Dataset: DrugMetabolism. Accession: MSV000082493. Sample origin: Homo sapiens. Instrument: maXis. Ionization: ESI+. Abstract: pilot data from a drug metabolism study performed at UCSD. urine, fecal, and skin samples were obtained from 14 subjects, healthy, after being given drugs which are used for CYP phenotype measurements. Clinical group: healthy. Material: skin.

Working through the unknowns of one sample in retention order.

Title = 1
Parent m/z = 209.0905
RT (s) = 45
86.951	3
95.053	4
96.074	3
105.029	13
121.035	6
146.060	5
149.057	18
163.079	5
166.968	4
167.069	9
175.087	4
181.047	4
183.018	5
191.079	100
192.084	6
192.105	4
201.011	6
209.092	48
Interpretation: Tentative composition C10H13N2O3+.
Annotated peaks: m/z 105.029 C2H5N2O3+; m/z 146.060 C9H8NO+; m/z 167.069 C9H11O3+; m/z 191.079 C10H11N2O2+; m/z 209.092 C10H13N2O3+ (precursor)

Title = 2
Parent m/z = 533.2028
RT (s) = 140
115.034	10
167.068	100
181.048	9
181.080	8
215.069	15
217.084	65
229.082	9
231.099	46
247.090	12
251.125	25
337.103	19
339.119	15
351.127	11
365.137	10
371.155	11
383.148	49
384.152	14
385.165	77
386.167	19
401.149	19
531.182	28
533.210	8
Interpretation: Tentative composition C27H33O11+.
Annotated peaks: m/z 167.068 C9H11O3+; m/z 181.048 C9H9O4+; m/z 215.069 C13H11O3+; m/z 217.084 C13H13O3+; m/z 231.099 C14H15O3+; m/z 251.125 C14H19O4+; m/z 337.103 C20H17O5+; m/z 339.119 C20H19O5+; m/z 351.127 C14H23O10+; m/z 365.137 C22H21O5+; m/z 383.148 C22H23O6+

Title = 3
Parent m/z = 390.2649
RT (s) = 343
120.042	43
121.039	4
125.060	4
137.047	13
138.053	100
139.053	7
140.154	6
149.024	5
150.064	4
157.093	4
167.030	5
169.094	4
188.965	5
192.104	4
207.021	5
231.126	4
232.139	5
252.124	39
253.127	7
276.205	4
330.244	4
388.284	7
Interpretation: Tentative formulas, best first: C23H36NO4+, score 0.59. Assuming C23H36NO4+: main product ions: 252.124 C13H18NO4+, 149.024 C8H5O3+, 138.053 C7H8NO2+, 125.060 C7H9O2+. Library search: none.

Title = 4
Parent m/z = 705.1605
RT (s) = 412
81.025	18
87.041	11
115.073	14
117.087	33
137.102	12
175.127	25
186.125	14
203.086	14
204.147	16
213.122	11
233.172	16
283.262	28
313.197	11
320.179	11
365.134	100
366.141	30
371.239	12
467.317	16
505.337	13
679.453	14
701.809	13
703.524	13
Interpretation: Formula: undetermined. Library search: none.
